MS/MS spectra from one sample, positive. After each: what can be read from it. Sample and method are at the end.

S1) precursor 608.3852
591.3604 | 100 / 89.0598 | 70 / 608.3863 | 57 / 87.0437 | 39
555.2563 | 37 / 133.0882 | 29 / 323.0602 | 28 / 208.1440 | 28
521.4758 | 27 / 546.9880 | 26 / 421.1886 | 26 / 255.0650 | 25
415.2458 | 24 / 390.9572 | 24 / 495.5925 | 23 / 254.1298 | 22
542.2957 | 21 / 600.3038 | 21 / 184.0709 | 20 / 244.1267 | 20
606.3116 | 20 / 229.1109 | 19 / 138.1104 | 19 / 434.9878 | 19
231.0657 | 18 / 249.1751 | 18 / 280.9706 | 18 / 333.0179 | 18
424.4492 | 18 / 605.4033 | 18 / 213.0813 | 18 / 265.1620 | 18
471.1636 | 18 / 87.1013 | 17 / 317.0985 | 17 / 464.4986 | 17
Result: Tentative composition C26H58NO14+. Retention 3.4 min.

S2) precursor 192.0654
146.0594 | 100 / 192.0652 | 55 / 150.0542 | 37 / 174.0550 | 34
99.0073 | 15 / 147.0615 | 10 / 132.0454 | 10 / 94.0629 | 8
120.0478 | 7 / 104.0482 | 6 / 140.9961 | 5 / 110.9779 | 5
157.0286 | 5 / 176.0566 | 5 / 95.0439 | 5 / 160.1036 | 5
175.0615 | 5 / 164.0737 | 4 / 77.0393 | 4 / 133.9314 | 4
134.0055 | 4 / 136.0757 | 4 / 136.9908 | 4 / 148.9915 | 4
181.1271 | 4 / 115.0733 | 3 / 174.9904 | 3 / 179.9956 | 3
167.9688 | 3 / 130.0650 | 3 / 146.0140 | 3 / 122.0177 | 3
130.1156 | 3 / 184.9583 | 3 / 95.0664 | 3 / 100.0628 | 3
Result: Ion C10H10NO3+, likely [M+H]+ of C10H9NO3; structure open. This scan alone may not settle the call. Retention 3.6 min.
Chance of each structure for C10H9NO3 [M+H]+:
- 0.06 (2-oxo-2,3-dihydro-1H-indol-3-yl)acetic acid, O=C(O)CC1C(O)=Nc2ccccc21
- 0.04 2-oxo-1,2,3,4-tetrahydroquinoline-4-carboxylic acid, O=C(O)C1CC(O)=Nc2ccccc21
- 0.90 other
Peak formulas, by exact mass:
- m/z 192.0652 C10H10NO3+ (precursor)
- m/z 174.0550 C10H8NO2+ loss of H2O
- m/z 150.0542 C8H8NO2+ loss of C2H2O
- m/z 146.0594 C9H8NO+ loss of CH2O2
- m/z 99.0073 C4H3O3+ loss of C6H7N

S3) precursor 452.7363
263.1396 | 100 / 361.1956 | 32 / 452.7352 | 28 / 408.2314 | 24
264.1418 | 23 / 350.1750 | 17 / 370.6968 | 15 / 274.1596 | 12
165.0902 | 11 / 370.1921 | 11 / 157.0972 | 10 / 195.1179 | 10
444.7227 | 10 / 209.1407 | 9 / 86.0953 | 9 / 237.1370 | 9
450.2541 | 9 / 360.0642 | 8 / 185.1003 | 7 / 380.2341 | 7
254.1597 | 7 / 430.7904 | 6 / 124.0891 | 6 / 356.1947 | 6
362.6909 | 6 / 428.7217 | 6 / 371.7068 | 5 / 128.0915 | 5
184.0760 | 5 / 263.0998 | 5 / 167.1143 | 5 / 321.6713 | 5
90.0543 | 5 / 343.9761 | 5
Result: By mass alone: 157.0972 C7H13N2O2+, 90.0543 C3H8NO2+. Retention 3.5 min.

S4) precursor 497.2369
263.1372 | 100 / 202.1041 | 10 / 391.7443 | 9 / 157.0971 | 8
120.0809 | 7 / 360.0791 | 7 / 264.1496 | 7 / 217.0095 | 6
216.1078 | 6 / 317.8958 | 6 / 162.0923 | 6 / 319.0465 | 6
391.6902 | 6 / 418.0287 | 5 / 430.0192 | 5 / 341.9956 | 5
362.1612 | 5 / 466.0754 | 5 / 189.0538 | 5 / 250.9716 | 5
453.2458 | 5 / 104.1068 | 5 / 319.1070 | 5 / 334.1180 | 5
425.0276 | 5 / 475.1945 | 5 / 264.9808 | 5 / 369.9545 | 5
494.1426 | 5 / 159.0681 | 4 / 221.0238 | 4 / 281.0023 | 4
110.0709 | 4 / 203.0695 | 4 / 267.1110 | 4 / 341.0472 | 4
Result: Tentative composition C25H37O10+. This scan alone may not settle the call. Much of the strong signal is not assigned to this ion. Retention 3.5 min.

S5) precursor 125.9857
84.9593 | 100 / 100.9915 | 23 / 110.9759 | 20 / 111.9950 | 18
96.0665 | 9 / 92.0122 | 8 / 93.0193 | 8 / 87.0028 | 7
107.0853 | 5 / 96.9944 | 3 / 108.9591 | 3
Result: Probably not a sample metabolite as such: calcium adduct ion, CaC3H4NO2+. Retention 3.2 min.

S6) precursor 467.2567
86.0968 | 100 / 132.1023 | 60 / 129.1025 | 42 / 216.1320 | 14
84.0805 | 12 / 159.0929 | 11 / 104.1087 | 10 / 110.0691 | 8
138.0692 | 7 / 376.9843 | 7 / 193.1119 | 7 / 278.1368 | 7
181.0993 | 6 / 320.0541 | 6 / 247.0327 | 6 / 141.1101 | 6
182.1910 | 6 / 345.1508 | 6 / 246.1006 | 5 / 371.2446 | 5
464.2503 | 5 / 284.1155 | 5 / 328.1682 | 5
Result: Tentative composition C25H32FN6O2+. This scan alone may not settle the call. Retention 3.3 min.
Peak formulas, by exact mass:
- m/z 159.0929 C7H12FN2O+
- m/z 132.1023 C6H14NO2+
- m/z 129.1025 C6H13N2O+
- m/z 86.0968 C5H12N+
- m/z 84.0805 C5H10N+

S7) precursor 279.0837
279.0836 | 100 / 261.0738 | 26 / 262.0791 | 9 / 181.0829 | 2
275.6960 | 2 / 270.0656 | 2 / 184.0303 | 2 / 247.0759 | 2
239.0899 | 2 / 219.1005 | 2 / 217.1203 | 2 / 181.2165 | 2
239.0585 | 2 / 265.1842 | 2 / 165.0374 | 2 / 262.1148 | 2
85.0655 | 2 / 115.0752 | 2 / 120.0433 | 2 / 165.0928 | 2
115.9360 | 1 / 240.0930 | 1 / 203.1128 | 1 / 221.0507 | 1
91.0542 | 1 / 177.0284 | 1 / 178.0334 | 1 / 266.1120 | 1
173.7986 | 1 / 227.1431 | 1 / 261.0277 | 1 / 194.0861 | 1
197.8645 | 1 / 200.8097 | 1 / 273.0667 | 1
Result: Ion C12H16NaO6+, likely [M+Na]+ of C12H16O6; structure open. Retention 3.4 min.

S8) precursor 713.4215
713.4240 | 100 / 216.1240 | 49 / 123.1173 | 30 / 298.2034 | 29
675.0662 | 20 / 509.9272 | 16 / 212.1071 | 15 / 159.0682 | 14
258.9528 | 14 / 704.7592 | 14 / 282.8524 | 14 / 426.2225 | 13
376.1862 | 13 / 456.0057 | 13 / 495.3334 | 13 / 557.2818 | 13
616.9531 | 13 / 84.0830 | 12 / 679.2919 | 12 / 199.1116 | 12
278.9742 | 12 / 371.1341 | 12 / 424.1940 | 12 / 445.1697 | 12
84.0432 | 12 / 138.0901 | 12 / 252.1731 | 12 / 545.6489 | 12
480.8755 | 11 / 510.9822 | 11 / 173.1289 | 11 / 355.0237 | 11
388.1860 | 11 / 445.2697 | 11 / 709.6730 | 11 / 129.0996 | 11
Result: Unassigned. Retention 3.5 min.

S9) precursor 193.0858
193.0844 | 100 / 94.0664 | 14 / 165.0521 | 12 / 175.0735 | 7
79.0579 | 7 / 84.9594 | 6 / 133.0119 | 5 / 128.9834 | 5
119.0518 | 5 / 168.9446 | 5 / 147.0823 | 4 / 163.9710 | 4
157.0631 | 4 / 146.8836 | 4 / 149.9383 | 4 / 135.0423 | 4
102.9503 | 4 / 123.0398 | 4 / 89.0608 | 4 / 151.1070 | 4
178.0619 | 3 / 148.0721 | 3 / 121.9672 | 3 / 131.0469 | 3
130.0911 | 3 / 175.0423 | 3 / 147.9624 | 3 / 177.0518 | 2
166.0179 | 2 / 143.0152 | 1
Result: Tentative composition C11H13O3+. Possibly formed in the source. Retention 3.4 min.

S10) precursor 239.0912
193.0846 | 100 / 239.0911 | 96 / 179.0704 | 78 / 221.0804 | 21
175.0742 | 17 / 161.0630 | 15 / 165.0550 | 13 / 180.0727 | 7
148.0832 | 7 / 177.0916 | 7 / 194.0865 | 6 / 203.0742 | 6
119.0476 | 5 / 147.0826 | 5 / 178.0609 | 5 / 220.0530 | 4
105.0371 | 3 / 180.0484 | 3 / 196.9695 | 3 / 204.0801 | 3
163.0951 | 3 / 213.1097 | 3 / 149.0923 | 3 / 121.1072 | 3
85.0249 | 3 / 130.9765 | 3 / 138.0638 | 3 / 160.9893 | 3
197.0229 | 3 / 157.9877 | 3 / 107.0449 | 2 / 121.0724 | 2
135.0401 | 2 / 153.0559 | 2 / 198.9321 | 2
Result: Ion C12H15O5+, likely [M+H]+ of C12H14O5; structure open. This scan alone may not settle the call. Retention 3.3 min.
Chance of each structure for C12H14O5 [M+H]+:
- 0.19 3-carboxy-4-methyl-5-propylene-2-furanpropanoic acid, CC=Cc1oc(CCC(=O)O)c(C(=O)O)c1C
- 0.04 3,4-dimethyl-5-carboxyethyl-2-furanacrylic acid, Cc1c(C=CC(=O)O)oc(CCC(=O)O)c1C
- 0.77 other
Peak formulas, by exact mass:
- m/z 239.0911 C12H15O5+ (precursor)
- m/z 221.0804 C12H13O4+ loss of H2O
- m/z 193.0846 C11H13O3+ loss of CH2O2
- m/z 179.0704 C10H11O3+ loss of C2H4O2
- m/z 175.0742 C11H11O2+ loss of CH2O2 + H2O
- m/z 165.0550 C9H9O3+ loss of C3H6O2

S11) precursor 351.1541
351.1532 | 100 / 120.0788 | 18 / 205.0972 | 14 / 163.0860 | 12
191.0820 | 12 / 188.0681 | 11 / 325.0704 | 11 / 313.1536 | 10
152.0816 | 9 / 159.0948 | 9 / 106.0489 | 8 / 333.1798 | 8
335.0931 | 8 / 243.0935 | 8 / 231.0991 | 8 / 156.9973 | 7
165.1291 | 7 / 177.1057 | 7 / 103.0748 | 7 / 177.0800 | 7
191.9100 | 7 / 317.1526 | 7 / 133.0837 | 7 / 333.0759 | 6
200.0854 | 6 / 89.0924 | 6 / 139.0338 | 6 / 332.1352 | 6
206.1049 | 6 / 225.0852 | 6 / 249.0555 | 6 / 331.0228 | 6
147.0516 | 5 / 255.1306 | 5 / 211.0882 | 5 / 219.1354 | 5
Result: Tentative composition C17H23N2O6+. This scan alone may not settle the call. Retention 3.6 min.

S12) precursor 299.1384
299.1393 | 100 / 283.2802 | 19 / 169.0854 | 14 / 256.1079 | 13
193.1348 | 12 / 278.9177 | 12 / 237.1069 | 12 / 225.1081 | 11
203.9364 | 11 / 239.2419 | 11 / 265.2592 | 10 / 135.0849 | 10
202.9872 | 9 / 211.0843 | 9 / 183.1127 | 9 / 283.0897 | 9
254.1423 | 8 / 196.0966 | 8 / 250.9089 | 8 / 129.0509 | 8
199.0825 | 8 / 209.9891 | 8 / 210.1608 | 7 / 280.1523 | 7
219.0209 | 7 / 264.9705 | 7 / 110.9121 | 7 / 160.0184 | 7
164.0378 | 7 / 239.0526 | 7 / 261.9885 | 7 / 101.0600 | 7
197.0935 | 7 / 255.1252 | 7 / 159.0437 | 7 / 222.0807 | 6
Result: Tentative composition C17H19N2O3+. This scan alone may not settle the call. Retention 3.5 min.

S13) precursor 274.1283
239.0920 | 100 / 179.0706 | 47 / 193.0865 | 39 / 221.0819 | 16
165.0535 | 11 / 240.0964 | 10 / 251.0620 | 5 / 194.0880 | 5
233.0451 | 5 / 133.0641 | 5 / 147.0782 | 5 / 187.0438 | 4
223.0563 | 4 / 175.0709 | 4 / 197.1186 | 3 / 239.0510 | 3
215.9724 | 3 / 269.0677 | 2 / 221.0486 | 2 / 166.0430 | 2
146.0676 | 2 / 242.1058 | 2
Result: Tentative composition C12H20NO6+. This scan alone may not settle the call. Retention 3.4 min.

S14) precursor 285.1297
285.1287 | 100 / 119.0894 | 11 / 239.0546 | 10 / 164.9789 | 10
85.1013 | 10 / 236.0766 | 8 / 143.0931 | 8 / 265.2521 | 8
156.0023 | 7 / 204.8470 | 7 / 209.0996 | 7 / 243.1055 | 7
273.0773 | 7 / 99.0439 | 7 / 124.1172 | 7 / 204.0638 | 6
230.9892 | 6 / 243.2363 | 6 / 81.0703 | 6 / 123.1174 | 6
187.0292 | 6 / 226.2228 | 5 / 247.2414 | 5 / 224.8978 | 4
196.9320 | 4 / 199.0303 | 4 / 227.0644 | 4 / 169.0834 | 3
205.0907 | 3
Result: By mass alone: 99.0439 C5H7O2+, 85.1013 C6H13+. Retention 3.5 min.

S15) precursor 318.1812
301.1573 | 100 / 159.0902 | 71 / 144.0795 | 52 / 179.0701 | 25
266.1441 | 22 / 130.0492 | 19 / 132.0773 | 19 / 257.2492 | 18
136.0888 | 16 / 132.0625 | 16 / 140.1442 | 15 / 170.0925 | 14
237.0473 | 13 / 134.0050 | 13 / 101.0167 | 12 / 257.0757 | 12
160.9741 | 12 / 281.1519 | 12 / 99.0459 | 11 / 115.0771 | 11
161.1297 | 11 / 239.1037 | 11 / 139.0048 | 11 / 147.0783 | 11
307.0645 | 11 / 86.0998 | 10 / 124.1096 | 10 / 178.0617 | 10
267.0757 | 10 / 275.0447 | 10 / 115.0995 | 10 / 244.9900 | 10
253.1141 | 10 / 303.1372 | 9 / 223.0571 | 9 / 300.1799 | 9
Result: Ion C17H24N3O3+, likely [M+H]+ of C17H23N3O3; structure open. Retention 3.3 min.

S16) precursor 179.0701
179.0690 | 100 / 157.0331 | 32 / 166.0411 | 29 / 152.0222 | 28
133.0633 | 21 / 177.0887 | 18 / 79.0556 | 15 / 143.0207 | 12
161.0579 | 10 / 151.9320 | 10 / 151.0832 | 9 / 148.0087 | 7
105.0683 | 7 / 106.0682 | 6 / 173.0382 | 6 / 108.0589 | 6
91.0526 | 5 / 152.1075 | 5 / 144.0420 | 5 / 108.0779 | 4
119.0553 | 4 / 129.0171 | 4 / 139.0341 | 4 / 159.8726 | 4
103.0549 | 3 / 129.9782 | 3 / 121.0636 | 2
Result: Tentative composition C10H11O3+. Possibly formed in the source. Retention 3.4 min.

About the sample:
Sample origin: Homo sapiens
MS platform: maXis 4G
Preparation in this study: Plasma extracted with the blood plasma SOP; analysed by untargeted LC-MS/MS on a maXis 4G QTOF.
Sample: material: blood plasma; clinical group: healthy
Title: Nobel twin study blood plasma
Keywords: blood, serum, twins, NAFLD, Cirrhosis
MassIVE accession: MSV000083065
